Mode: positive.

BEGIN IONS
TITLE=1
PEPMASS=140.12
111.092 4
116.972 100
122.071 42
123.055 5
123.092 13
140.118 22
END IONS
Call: Fragments with one fitting formula: 123.092 C7H11N2+. Eluted at 639 s.

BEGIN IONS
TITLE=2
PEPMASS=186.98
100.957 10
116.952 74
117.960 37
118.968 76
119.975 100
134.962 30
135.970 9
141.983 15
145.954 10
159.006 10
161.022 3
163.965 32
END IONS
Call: Likely inorganic or metal-containing ion. Eluted at 641 s.

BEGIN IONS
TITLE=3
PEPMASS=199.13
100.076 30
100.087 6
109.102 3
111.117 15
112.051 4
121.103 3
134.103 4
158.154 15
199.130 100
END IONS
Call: Fragments with one fitting formula: 100.087 C4H10N3+. Eluted at 642 s.

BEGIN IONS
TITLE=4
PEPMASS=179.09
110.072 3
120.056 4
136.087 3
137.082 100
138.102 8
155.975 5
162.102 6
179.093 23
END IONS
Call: Fragments with one fitting formula: 137.082 C6H9N4+. Eluted at 644 s.

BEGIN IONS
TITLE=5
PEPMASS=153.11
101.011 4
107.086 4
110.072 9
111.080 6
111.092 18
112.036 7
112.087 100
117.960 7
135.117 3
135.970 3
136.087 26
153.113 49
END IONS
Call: Unknown. Eluted at 644 s.

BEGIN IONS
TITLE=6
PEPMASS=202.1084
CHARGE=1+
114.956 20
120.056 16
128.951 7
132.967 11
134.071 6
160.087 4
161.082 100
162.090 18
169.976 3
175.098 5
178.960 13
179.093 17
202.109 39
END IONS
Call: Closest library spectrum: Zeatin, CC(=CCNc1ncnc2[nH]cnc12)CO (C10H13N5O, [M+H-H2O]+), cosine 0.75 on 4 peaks; too weak to name it. Fragments with one fitting formula: 161.082 C8H9N4+, 134.071 C7H8N3+. Eluted at 647 s.

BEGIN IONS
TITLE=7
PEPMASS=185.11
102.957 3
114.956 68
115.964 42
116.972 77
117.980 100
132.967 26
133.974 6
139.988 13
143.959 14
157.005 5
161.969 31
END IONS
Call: Likely inorganic or metal-containing ion. Eluted at 649 s.

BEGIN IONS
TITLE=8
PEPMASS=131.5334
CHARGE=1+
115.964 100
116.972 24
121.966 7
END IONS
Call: Likely inorganic or metal-containing ion. Eluted at 649 s.

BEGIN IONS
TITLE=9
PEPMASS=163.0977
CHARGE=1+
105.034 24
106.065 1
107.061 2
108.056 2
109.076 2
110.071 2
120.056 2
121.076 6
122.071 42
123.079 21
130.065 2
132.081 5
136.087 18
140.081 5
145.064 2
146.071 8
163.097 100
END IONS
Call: Fragments with one fitting formula: 146.071 C8H8N3+, 136.087 C7H10N3+, 132.081 C9H10N+, 122.071 C6H8N3+, 121.076 C7H9N2+. Eluted at 651 s.

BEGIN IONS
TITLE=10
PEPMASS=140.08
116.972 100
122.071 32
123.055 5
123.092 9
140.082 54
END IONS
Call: Fragments with one fitting formula: 122.071 C6H8N3+. Eluted at 653 s.

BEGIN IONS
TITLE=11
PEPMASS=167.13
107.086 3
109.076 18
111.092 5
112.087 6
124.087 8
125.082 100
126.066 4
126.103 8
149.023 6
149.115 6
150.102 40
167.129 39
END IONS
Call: Fragments with one fitting formula: 150.102 C8H12N3+, 126.103 C6H12N3+, 125.082 C5H9N4+, 124.087 C6H10N3+, 111.092 C6H11N2+, 109.076 C6H9N2+. Eluted at 655 s.

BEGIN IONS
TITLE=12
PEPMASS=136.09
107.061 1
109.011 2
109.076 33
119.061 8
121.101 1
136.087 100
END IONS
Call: Not annotated. Eluted at 656 s.

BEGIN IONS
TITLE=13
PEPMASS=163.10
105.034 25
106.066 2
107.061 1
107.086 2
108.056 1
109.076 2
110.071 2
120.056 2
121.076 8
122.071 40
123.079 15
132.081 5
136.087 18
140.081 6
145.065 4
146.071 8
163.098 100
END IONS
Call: Fragments with one fitting formula: 132.081 C9H10N+, 121.076 C7H9N2+. Eluted at 658 s.

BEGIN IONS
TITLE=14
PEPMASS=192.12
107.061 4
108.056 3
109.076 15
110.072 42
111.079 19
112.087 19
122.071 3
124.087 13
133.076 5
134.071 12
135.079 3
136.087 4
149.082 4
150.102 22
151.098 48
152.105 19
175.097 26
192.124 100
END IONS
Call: Unknown. Eluted at 658 s.

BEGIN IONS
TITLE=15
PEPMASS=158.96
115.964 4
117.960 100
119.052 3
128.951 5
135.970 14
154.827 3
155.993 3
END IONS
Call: Likely inorganic or metal-containing ion. Eluted at 658 s.

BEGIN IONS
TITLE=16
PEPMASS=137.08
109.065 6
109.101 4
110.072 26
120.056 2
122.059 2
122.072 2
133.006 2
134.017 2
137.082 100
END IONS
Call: Unassigned. Eluted at 658 s.

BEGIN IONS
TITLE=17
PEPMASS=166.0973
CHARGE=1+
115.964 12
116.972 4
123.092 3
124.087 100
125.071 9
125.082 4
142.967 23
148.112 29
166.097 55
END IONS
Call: Fragments with one fitting formula: 125.071 C6H9N2O+, 124.087 C6H10N3+. Eluted at 659 s.

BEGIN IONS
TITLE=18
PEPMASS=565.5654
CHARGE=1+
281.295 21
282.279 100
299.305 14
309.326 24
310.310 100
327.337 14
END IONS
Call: Not annotated. Eluted at 659 s.

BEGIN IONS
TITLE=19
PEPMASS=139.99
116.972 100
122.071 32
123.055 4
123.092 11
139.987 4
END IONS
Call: Unassigned. Eluted at 659 s.

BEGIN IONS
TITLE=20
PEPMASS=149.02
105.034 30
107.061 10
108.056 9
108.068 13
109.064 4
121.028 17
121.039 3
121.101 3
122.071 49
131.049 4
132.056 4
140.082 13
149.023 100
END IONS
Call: No confident match or formula. Eluted at 660 s.

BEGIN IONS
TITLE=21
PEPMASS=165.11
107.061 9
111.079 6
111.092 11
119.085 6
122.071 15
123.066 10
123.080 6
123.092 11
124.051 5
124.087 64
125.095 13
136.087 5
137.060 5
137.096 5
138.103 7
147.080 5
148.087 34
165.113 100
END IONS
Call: Fragments with one fitting formula: 111.092 C6H11N2+. Eluted at 660 s.

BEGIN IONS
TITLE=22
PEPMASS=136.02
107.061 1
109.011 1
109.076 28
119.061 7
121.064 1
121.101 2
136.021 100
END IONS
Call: No confident match or formula. Eluted at 661 s.

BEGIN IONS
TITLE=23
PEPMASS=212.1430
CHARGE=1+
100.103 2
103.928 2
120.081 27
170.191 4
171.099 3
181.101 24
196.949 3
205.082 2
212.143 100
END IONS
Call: Fragments with one fitting formula: 120.081 C8H10N+. Eluted at 661 s.

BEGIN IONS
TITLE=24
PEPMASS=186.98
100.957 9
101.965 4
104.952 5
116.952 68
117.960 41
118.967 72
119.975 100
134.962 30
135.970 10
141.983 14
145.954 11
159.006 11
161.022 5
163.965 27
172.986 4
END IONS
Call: Likely inorganic or metal-containing ion. Eluted at 663 s.

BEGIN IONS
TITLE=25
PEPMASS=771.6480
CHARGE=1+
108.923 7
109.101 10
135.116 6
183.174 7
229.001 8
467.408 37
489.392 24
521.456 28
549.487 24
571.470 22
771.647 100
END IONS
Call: Fragments with one fitting formula: 135.116 C10H15+, 109.101 C8H13+. Eluted at 664 s.

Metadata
Organisms in the study include: Homo sapiens, Felis catus
MS platform: qExactive
Sample: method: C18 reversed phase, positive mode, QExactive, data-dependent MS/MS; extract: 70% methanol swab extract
Title: Fermentation Festival Samples GNPS
